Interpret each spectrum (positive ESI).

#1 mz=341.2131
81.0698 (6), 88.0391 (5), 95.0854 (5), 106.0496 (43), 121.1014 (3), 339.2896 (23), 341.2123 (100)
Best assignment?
Low-mass fragments fit 121.1014 C9H13+, 106.0496 C3H8NO3+, 95.0854 C7H11+, 88.0391 C3H6NO2+, 81.0698 C6H9+. No confident formula. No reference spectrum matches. Elutes at 13.0 min.

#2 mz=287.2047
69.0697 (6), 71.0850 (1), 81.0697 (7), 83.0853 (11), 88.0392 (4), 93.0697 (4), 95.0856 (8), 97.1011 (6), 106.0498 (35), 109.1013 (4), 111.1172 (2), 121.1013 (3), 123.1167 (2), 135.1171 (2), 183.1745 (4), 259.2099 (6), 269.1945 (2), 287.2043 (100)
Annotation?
Mass differences fit CO to 259.2099. Low-mass fragments fit 109.1013 C8H13+, 106.0498 C3H8NO3+, 97.1011 C7H13+, 95.0856 C7H11+, 83.0853 C6H11+, 81.0697 C6H9+, 69.0697 C5H9+. No confident formula. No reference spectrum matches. Elutes at 11.0 min.

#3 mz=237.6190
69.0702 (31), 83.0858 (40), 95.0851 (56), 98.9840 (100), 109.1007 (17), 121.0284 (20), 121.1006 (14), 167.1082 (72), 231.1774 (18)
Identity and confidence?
No confident formula. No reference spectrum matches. Elutes at 7.9 min.

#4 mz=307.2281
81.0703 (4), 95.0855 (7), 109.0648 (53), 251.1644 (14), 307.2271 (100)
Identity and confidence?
Tentative composition C19H31O3+. Elutes at 15.8 min.
Annotated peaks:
  81.0703 C6H9+
  95.0855 C7H11+
  109.0648 C7H9O+
  251.1644 C15H23O3+ (C4H8 lost)
  307.2271 C19H31O3+ precursor

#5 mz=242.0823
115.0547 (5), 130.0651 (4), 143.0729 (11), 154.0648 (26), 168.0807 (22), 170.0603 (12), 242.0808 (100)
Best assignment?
Tentative composition C14H12NO3+. Elutes at 7.8 min.
Annotated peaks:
  115.0547 C9H7+
  130.0651 C9H8N+
  143.0729 C10H9N+•
  154.0648 C11H8N+ (C3H4O3 lost)
  168.0807 C12H10N+ (C2H2O3 lost)
  170.0603 C11H8NO+ (C3H4O2 lost)
  242.0808 C14H12NO3+ precursor

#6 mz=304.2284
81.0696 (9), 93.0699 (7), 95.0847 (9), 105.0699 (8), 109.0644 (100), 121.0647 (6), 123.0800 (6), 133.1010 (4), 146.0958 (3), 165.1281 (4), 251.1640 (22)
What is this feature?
Ion formula C19H30NO2+; adduct and structure open. This scan alone may not settle the call. Elutes at 14.6 min.
Annotated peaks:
  81.0696 C6H9+
  93.0699 C7H9+
  95.0847 C7H11+
  105.0699 C8H9+
  109.0644 C7H9O+
  121.0647 C8H9O+
  123.0800 C8H11O+
  133.1010 C10H13+
  165.1281 C11H17O+

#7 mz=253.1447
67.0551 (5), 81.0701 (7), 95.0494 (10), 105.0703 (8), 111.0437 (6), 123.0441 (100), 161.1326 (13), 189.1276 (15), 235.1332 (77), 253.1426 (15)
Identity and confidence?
Likely formula C14H20O4 ([M+H]+, ion C14H21O4+). Elutes at 8.1 min.
Annotated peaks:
  67.0551 C5H7+
  81.0701 C6H9+
  95.0494 C6H7O+
  105.0703 C8H9+
  111.0437 C6H7O2+
  123.0441 C7H7O2+
  161.1326 C12H17+ (C2H4O4 lost)
  189.1276 C13H17O+ (CH2O2 + H2O lost)
  235.1332 C14H19O3+ (H2O lost)
  253.1426 C14H21O4+ precursor

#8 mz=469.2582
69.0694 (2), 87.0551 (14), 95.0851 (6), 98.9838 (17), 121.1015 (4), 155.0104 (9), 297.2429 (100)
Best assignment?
Tentatively the lipid LPG 15:1 (C21H41O9P, [M+H]+). Elutes at 11.1 min.
Annotated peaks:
  95.0851 C7H11+
  98.9838 H4O4P+
  155.0104 C3H8O5P+
  297.2429 C18H33O3+

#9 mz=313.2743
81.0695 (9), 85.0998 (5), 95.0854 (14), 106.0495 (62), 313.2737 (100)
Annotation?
Tentative composition C19H37O3+. Elutes at 12.5 min.

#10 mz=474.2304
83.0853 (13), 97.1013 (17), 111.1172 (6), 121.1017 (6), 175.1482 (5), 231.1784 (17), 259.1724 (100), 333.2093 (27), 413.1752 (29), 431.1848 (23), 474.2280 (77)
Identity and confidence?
Mass differences fit C2H8NO4P to 333.2093. Low-mass fragments fit 111.1172 C8H15+, 97.1013 C7H13+, 83.0853 C6H11+. No confident formula. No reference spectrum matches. Elutes at 7.8 min.

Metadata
Species: Vibrio
Acquired on: impact II
Study design: Bacteria isolated from Scleractinia corals were cultured on agar or in broth and extracted, either wet or lyophilized. Extracts were tested for activity against pathogenic Vibrio, relevant to Stony Coral Tissue Loss Disease. Media, solvent and LC-MS blanks are included.
Preparation in this study: Cultures on agar or in broth extracted with 2:2:1 MeOH:EtOAc:H2O, wet or lyophilized; LC-MS/MS on a Bruker impact II QTOF.
Run details: strain: Ofav3-11; medium: agar; extract: Lyophilized
Dataset: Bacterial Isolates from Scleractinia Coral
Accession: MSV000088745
